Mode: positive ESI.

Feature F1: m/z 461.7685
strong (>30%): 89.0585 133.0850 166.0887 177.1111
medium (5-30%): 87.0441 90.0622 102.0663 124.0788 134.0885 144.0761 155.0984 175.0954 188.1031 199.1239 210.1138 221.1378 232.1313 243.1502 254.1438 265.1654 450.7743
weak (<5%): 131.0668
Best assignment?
By mass alone: 89.0585 C4H9O2+, 87.0441 C4H7O2+. No confident formula. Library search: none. It comes off at 3.4 min.

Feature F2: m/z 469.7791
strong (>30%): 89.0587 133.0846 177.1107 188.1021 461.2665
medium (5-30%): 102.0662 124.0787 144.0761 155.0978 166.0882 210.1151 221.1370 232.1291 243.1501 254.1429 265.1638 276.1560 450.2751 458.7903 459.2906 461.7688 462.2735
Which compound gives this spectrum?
By mass alone: 89.0587 C4H9O2+. No confident formula. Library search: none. It comes off at 3.4 min.

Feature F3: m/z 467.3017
strong (>30%): 89.0589 133.0840 177.1116 450.2768 458.7901 461.2648
medium (5-30%): 87.0422 103.0386 [C4H7O3+] 144.0754 166.0889 188.1036 199.1266 210.1160 221.1383 232.1306 243.1487 254.1434 265.1649 276.1554 450.7776 461.7677 465.2496
Best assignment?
Ion formula probably C26H43O7+. A better scan would help confirm this. (p = 0.73). It comes off at 3.4 min.

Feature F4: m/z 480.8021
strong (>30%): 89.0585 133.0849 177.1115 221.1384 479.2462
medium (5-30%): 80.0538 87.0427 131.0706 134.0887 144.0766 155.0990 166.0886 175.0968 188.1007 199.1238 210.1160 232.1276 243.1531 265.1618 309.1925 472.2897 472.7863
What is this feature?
By mass alone: 89.0585 C4H9O2+, 87.0427 C4H7O2+. No confident formula. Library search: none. It comes off at 3.5 min.

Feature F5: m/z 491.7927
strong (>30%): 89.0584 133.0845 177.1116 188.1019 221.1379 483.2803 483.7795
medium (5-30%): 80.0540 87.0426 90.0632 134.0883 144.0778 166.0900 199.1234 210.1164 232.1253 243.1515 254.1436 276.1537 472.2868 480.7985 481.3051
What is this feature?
By mass alone: 89.0584 C4H9O2+, 87.0426 C4H7O2+. No confident formula. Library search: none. It comes off at 3.5 min.

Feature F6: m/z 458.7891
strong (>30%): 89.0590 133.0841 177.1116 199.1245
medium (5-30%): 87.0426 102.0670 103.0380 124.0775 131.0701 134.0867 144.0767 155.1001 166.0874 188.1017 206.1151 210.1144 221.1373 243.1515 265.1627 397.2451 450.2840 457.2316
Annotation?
By mass alone: 131.0701 C6H11O3+, 103.0380 C4H7O3+, 89.0590 C4H9O2+, 87.0426 C4H7O2+. No confident formula. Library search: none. It comes off at 3.5 min.

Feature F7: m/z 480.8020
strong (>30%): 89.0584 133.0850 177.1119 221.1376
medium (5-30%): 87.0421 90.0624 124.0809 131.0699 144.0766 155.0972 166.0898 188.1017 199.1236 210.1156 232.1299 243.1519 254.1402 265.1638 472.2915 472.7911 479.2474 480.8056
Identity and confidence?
By mass alone: 131.0699 C6H11O3+, 89.0584 C4H9O2+. No confident formula. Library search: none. It comes off at 3.5 min.

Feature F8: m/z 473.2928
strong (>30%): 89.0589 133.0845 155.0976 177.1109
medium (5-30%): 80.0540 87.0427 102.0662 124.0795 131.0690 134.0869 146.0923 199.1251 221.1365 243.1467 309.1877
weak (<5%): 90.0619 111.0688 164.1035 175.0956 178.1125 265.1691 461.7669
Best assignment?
By mass alone: 89.0589 C4H9O2+, 87.0427 C4H7O2+. No confident formula. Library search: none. It comes off at 3.5 min.

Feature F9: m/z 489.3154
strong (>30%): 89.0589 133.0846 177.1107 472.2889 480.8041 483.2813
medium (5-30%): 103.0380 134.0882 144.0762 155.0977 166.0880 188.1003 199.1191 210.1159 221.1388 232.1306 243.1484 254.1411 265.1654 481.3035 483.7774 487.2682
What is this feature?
By mass alone: 103.0380 C4H7O3+, 89.0589 C4H9O2+. No confident formula. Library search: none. It comes off at 3.5 min.

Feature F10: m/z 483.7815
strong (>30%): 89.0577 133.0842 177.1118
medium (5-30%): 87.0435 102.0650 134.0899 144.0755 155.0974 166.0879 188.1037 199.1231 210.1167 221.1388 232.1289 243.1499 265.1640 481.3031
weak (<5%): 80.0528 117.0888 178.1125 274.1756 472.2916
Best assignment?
By mass alone: 144.0755 C5H10N3O2+, 102.0650 C3H8N3O+, 87.0435 C4H7O2+. No confident formula. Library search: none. It comes off at 3.5 min.

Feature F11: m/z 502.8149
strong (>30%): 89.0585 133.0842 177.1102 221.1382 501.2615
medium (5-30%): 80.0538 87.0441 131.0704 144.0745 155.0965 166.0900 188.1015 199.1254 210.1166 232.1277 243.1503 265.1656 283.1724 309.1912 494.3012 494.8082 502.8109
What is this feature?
By mass alone: 131.0704 C6H11O3+, 89.0585 C4H9O2+, 87.0441 C4H7O2+. No confident formula. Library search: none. It comes off at 3.5 min.

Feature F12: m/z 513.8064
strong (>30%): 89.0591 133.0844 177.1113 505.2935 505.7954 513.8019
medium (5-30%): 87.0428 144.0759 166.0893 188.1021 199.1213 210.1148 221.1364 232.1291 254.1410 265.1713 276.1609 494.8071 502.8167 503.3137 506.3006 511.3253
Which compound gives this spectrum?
By mass alone: 89.0591 C4H9O2+, 87.0428 C4H7O2+. No confident formula. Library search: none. It comes off at 3.5 min.

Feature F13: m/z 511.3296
strong (>30%): 89.0582 133.0851 177.1104 221.1372 502.8133 505.2951
medium (5-30%): 87.0428 [C4H7O2+] 131.0706 144.0753 166.0878 188.1025 199.1271 210.1151 243.1487 254.1419 265.1654 276.1542 494.3023 494.8108 503.3142 505.7911 509.2757
Annotation?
Ion formula probably C28H47O8+. A better scan would help confirm this. (p = 0.73). It comes off at 3.5 min.

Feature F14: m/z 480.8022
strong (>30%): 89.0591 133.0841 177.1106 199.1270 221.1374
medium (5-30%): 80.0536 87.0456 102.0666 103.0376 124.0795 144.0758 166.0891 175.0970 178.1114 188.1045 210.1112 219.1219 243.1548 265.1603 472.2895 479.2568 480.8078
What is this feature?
By mass alone: 103.0376 C4H7O3+, 89.0591 C4H9O2+. No confident formula. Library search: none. It comes off at 3.5 min.

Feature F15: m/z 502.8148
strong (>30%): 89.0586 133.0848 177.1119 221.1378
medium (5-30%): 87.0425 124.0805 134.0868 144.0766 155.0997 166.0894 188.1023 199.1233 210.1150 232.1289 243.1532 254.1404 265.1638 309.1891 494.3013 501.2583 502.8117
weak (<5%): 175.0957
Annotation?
By mass alone: 89.0586 C4H9O2+, 87.0425 C4H7O2+. No confident formula. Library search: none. It comes off at 3.5 min.

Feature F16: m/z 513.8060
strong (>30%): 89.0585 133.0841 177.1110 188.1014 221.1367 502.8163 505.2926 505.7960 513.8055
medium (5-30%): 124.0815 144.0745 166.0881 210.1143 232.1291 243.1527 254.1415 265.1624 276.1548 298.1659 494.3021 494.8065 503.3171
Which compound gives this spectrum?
By mass alone: 89.0585 C4H9O2+. No confident formula. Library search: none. It comes off at 3.5 min.

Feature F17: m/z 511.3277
strong (>30%): 89.0587 133.0849 177.1101 505.2943
medium (5-30%): 90.0639 102.0705 103.0373 [C4H7O3+] 144.0773 166.0883 188.1022 210.1172 221.1337 232.1282 254.1410 276.1513 283.1746 [C12H27O7+] 461.2623 494.2949 502.8160 503.3152 503.8169 509.2710
What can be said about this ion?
Ion formula probably C28H47O8+. A better scan would help confirm this. (p = 0.81). It comes off at 3.5 min.

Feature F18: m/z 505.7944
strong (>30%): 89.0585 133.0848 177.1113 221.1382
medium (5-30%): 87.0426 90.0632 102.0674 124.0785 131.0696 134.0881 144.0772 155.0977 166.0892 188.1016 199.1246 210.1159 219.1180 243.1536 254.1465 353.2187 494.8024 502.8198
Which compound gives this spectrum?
By mass alone: 89.0585 C4H9O2+, 87.0426 C4H7O2+. No confident formula. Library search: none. It comes off at 3.5 min.

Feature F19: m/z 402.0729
strong (>30%): 135.0537 [C7H7N2O+] 222.0745 402.0705 [C16H15F3N3O4S+ (precursor)]
medium (5-30%): 80.0535 133.0812 [C7H11F2+] 133.9708 136.0731 149.0609 173.0800 [C8H13O4+] 200.0455 204.0648 205.0498 205.0679 211.0452 [C10H6F3N2+] 213.0760 235.1496 268.0203 273.1694 338.1114 392.1020 400.1358 400.2280
Best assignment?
Tentatively Cc1c(OCC(F)(F)F)ccnc1CS(=O)(=O)c1nc2ccc(O)cc2[nH]1 (C16H14F3N3O4S, [M+H]+). (p = 0.65). It comes off at 3.5 min.
Ranked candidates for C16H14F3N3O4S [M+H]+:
Cc1c(OCC(F)(F)F)ccnc1CS(=O)(=O)c1nc2ccc(O)cc2[nH]1 65%
Cc1c(OCC(F)(F)F)cc[n+]([O-])c1CS(=O)(=O)c1nc2ccccc2[nH]1 4%
something else 31%

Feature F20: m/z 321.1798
strong (>30%): 108.0794 [C7H10N+] 126.0914 [C7H12NO+] 136.0740 [C8H10NO+] 150.0891 168.1003 [C9H14NO2+] 178.0865 196.0974 275.1739 [C16H23N2O2+] 303.1663 [C17H23N2O3+] 321.1795 [C17H25N2O4+ (precursor)]
medium (5-30%): 83.0869 123.0796 [C8H11O+] 151.0915 166.0889 169.1045 179.0841 [C14H11+] 183.0997 [C10H15O3+] 184.1035 233.1438 261.1563 [C15H21N2O2+] 293.1857 [C16H25N2O3+] 304.1729
Identity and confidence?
C17H25N2O4+; most likely C17H24N2O4 as [M+H]+. No structure assigned. A better scan would help confirm this. (p = 0.80). It comes off at 3.5 min.

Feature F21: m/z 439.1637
strong (>30%): 207.0905 [C14H11N2+]
medium (5-30%): 180.0799 [C13H10N+] 190.0631 [C14H8N+] 192.0774 [C8H15ClNO2+] 205.0739 [C14H9N2+] 206.0818 [C14H10N2+•] 208.0930 235.0966 377.1274 385.1745 [C22H21N6O+] 421.1516 [C22H22ClN6O+] 439.1628 [C22H24ClN6O2+ (precursor)]
weak (<5%): 169.0541 178.0765 179.0715 191.0688 193.0802 375.1334 378.1316 393.1436 422.1556 423.1482
What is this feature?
C22H24ClN6O2+; most likely C22H23ClN6O2 as [M+H]+. No structure assigned. Likely class: Azoles. (p = 0.97). It comes off at 3.6 min.
Ranked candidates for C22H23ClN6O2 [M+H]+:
CC(O)CCc1nc(Cl)c(CO)n1Cc1ccc(-c2ccccc2-c2nn[nH]n2)cc1 6%
CCCC(O)c1nc(Cl)c(CO)n1Cc1ccc(-c2ccccc2-c2nn[nH]n2)cc1 4%
something else 90%

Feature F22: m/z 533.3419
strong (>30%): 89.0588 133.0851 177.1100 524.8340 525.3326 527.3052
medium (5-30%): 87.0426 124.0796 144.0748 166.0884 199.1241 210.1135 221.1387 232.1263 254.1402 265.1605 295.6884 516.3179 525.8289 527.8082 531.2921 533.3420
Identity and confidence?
By mass alone: 144.0748 C5H10N3O2+, 89.0588 C4H9O2+, 87.0426 C4H7O2+. No confident formula. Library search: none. It comes off at 3.6 min.

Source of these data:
Organism or sample type: Homo sapiens
MS platform: maXis
Study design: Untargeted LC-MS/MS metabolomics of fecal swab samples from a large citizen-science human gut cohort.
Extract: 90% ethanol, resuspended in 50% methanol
Clinical group: healthy
Material: feces
Study: AmericanGut3K dataset
